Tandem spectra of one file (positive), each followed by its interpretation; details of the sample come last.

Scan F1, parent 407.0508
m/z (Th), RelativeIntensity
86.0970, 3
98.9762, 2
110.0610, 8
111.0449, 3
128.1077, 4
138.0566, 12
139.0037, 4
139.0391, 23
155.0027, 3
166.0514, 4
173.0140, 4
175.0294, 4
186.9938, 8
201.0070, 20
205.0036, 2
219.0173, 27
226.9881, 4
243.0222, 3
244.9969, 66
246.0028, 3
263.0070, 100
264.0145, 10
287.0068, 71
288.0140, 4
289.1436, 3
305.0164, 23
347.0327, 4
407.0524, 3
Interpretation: Neutral losses: C6H10O5 to 244.9969. Fragments with one fitting formula: 139.0391 C7H7O3+. Ranked ion formulas (unconfirmed): C12H15N4O10S+ (91% of fragment height). Observed at 0.6 min.

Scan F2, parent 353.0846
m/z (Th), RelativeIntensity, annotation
76.8819, 1, 
84.0453, 1, 
101.1179, 1, 
109.1292, 1, 
122.0098, 4, 
130.0514, 5, 
132.8402, 1, 
166.8345, 2, 
177.0344, 5, 
185.0447, 7, C8H9O5+
191.0329, 2, 
192.0423, 6, C10H8O4+•
193.0474, 10, C8H10NaO4+
208.0124, 2, 
225.0385, 3, C10H9O6+
263.0096, 2, 
263.9333, 1, 
308.9029, 2, 
353.0845, 100, precursor
Interpretation: Best ion formula, uncertain: C14H18NaO9+. Estimated probability 0.61. Observed at 0.7 min.

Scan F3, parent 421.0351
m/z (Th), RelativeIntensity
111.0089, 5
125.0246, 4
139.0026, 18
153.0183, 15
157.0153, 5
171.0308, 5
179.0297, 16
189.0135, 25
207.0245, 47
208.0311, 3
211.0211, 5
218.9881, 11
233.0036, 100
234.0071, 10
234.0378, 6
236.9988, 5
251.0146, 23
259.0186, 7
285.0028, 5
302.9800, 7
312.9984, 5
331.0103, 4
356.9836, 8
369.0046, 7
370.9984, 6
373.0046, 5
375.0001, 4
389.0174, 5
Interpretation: Ranked ion formulas (unconfirmed): C12H18N2NaO9S2+ (94% of fragment height). Observed at 0.7 min.

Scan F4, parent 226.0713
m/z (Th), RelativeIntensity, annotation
84.9605, 7, 
90.9772, 6, 
96.0818, 7, 
128.9521, 6, 
136.0773, 22, 
139.0043, 9, 
140.0721, 6, 
152.0705, 34, C8H10NO2+ (C2H2O3 lost)
154.0884, 7, 
155.0599, 6, 
162.0098, 7, 
162.0569, 8, 
163.9403, 12, 
165.0421, 13, C8H7NO3+•
170.0813, 19, C8H12NO3+ (C2O2 lost)
180.0654, 100, C9H10NO3+ (CH2O2 lost)
181.0694, 12, 
181.9535, 8, 
182.0811, 36, C9H12NO3+ (CO2 lost)
184.9721, 8, 
185.0144, 10, 
203.0224, 28, 
203.9415, 7, 
207.0311, 6, 
208.0603, 29, C10H10NO4+ (H2O lost)
209.1682, 7, 
221.0332, 11, 
226.0710, 97, precursor
Interpretation: C10H12NO5+; most likely C10H11NO5 as [M+H]+. No structure assigned. Estimated probability 0.90. Observed at 0.9 min.

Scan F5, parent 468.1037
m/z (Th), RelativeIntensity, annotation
106.0870, 6, C4H12NO2+
161.0227, 26, C9H5O3+
199.0757, 6, 
278.0783, 11, 
279.0612, 9, 
339.0622, 42, C12H16N2NaO6S+
394.8700, 8, 
423.0893, 9, 
468.1055, 100, precursor
Interpretation: Best ion formula, uncertain: C17H23N3NaO9S+. Estimated probability 0.50. Observed at 1.5 min.

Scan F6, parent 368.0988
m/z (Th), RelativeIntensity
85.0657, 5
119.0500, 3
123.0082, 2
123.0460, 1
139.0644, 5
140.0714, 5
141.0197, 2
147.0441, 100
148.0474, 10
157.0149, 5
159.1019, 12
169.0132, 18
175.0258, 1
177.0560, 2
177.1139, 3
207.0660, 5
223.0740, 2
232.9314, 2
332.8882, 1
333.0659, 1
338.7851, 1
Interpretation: Fragments with one fitting formula: 159.1019 C8H15O3+, 140.0714 C7H10NO2+. Observed at 1.6 min.

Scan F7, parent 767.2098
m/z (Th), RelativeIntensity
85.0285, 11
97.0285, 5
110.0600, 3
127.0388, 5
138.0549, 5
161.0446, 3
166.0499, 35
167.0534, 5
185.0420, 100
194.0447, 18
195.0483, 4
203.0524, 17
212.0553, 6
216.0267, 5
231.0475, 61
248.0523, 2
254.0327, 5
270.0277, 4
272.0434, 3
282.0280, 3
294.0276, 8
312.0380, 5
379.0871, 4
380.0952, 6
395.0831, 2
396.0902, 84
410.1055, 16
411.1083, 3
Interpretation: Fragments with one fitting formula: 97.0285 C5H5O2+, 85.0285 C4H5O2+. Observed at 2.0 min.

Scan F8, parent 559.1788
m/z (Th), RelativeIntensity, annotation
95.0113, 11, C3H4NaO2+
113.0219, 6, C3H6NaO3+
116.9911, 2, 
140.0700, 12, 
185.0447, 18, C8H9O5+
201.0365, 40, C6H10NaO6+
203.0835, 6, 
218.9046, 3, 
219.0663, 3, C12H11O4+
236.2217, 3, 
363.1115, 3, 
379.1141, 3, C20H20NaO6+
559.1789, 100, precursor
Interpretation: Best ion formula, uncertain: C26H32NaO12+. Estimated probability 0.73. Observed at 2.6 min.
Chance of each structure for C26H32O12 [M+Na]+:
- 1-Hydroxypinoresinol 1-O-glucoside, COc1cc(C2OCC3(OC4OC(CO)C(O)C(O)C4O)C(c4ccc(O)c(OC)c4)OCC23)ccc1O: 8%
- COc1cc(C(=O)C(CO)Oc2ccc(C=CCOC3OC(CO)C(O)C(O)C3O)cc2OC)ccc1O (in silico): 8%
- none of these: 84%

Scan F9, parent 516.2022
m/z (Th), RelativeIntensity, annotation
76.0217, 33, C2H6NS+
84.0451, 6, C4H6NO+
89.0604, 4, C4H9O2+
116.0173, 7, C4H6NOS+
130.0513, 4, 
131.0868, 12, 
140.0699, 14, C7H10NO2+
142.1678, 3, 
144.0131, 14, CH6NO7+
145.1026, 3, 
149.0979, 5, 
162.0219, 54, C5H8NO3S+
163.1127, 5, C11H15O+
179.0484, 100, 
181.0461, 4, 
191.1087, 12, 
209.1173, 26, C12H17O3+
233.0610, 6, C4H13N2O9+
284.1342, 5, C10H22NO8+
295.0987, 12, 
308.0946, 5, C15H18NO4S+
309.8652, 3, 
369.1537, 4, C18H25O8+
409.3146, 3, 
424.1832, 3, 
Interpretation: C22H34N3O9S+; most likely C22H33N3O9S as [M+H]+. No structure assigned. Likely class: Carboxylic acids and derivatives. Estimated probability 0.88. Observed at 2.7 min.
Chance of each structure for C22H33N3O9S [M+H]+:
- CCC=CCC1C(=O)CC(SCC(NC(=O)CCC(N)C(=O)O)C(=O)NCC(=O)O)C1CC(=O)O (in silico): 6%
- CCC=CC(SCC(NC(=O)CCC(N)C(=O)O)C(=O)NCC(=O)O)C1C(=O)CCC1CC(=O)O (in silico): 4%
- none of these: 90%

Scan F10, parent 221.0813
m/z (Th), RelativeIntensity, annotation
90.9766, 20, 
91.0543, 7, C7H7+
95.0861, 1, 
107.0501, 1, 
109.1022, 2, 
119.0491, 28, C8H7O+
119.0863, 1, 
120.0534, 1, 
123.1183, 4, 
135.0456, 4, 
145.0661, 2, 
147.0441, 100, C9H7O2+ (C3H6O2 lost)
148.0474, 12, 
163.0389, 12, C9H7O3+ (C3H6O lost)
163.0774, 5, 
168.0391, 3, 
174.9862, 2, 
175.0297, 1, 
176.9827, 4, 
178.1227, 17, 
199.9997, 6, 
203.1820, 3, 
221.0802, 6, precursor
Interpretation: Best ion formula, uncertain: C12H13O4+. Possibly formed in the source. Estimated probability 0.55. Observed at 2.7 min.

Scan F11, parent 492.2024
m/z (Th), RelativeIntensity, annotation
121.0664, 26, 
137.0596, 100, C8H9O2+
161.0616, 8, 
175.0415, 7, 
175.0645, 6, 
175.0781, 31, 
187.0771, 8, 
201.0546, 40, C12H9O3+
202.0590, 8, 
207.1691, 6, 
220.9366, 9, 
265.0879, 12, C20H11N+•
274.2488, 6, 
311.1308, 8, 
355.1227, 7, 
492.2062, 9, precursor
Interpretation: Best ion formula, uncertain: C28H30NO7+. Another ion of the same compound would help confirm this. Estimated probability 0.54. Observed at 3.0 min.

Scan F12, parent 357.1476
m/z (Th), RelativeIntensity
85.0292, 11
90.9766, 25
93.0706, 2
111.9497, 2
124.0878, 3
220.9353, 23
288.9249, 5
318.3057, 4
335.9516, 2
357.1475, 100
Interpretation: Fragments with one fitting formula: 93.0706 C7H9+, 85.0292 C4H5O2+. Observed at 4.9 min.

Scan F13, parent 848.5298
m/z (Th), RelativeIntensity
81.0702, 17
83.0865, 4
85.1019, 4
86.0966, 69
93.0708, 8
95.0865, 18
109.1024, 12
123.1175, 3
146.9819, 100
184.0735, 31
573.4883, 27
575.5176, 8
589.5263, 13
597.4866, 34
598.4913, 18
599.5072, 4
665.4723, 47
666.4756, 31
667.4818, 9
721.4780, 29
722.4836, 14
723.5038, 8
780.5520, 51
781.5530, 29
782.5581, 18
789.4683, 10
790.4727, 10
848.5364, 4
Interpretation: Fragments with one fitting formula: 86.0966 C5H12N+, 81.0702 C6H9+. Observed at 5.4 min.

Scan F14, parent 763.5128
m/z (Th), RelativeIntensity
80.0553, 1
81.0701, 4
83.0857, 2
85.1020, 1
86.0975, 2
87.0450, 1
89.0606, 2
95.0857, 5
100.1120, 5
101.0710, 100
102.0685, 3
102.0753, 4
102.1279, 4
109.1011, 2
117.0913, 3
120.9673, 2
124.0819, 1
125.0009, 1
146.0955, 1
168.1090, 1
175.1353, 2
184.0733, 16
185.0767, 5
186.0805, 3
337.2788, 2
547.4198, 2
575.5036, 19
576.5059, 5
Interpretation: Fragments with one fitting formula: 101.0710 C4H9N2O+, 100.1120 C6H14N+, 95.0857 C7H11+. Observed at 5.9 min.

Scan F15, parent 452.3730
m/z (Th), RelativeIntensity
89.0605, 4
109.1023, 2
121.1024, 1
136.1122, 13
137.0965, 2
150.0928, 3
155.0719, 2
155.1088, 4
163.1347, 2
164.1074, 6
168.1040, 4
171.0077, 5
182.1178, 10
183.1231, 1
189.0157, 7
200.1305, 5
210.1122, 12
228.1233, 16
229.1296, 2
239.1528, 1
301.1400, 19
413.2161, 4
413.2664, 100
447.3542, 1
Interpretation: Fragments with one fitting formula: 164.1074 C10H14NO+, 136.1122 C9H14N+. Observed at 6.0 min.

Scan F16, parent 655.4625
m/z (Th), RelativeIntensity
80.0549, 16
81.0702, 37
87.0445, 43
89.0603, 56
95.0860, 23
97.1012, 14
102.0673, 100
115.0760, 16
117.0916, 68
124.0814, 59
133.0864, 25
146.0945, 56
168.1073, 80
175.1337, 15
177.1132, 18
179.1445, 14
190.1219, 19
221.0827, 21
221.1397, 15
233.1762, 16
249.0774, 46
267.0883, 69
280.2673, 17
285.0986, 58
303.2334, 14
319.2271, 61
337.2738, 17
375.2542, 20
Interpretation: Fragments with one fitting formula: 133.0864 C6H13O3+, 117.0916 C6H13O2+, 115.0760 C6H11O2+, 97.1012 C7H13+, 95.0860 C7H11+, 89.0603 C4H9O2+, 87.0445 C4H7O2+, 81.0702 C6H9+. Commonly read as 133.0864 (polyethylene glycol unit), 89.0603 (polyethylene glycol unit), though other structures fit. Observed at 6.3 min.

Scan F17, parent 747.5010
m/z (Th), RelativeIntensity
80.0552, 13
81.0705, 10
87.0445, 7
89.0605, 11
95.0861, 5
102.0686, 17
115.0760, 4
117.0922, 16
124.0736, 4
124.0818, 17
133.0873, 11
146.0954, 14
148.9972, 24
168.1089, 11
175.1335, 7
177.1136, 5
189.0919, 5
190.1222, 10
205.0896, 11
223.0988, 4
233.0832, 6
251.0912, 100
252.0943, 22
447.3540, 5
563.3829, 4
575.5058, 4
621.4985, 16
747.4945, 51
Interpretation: Fragments with one fitting formula: 95.0861 C7H11+, 87.0445 C4H7O2+, 81.0705 C6H9+. Observed at 6.7 min.

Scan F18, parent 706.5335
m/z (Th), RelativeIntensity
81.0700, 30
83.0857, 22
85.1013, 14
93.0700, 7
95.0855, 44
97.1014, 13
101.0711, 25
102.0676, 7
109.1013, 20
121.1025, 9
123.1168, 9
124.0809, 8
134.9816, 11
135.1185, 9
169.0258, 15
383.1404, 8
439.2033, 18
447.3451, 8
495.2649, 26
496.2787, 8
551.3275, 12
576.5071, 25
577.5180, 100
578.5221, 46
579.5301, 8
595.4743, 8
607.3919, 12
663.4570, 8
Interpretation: Fragments with one fitting formula: 123.1168 C9H15+, 109.1013 C8H13+, 101.0711 C4H9N2O+, 97.1014 C7H13+, 95.0855 C7H11+, 93.0700 C7H9+, 85.1013 C6H13+, 83.0857 C6H11+, 81.0700 C6H9+. Observed at 6.9 min.

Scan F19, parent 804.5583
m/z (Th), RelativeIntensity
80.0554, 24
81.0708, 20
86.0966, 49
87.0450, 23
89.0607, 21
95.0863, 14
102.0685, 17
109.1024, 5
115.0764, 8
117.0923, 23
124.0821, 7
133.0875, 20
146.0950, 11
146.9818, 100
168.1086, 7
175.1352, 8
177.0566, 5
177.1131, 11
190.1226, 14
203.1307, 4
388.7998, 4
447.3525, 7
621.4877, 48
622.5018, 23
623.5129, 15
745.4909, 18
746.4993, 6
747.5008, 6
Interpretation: Fragments with one fitting formula: 95.0863 C7H11+, 86.0966 C5H12N+. Commonly read as 86.0966 (leucine or isoleucine immonium), though other structures fit. Observed at 7.0 min.

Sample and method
Source: Zea mays with Bacillus subtilis
Mass spectrometer: Q-Exactive
Preparation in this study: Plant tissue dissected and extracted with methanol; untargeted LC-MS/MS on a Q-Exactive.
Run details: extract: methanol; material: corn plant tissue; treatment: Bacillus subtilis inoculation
Title: Corn-Bacillus Interaction V
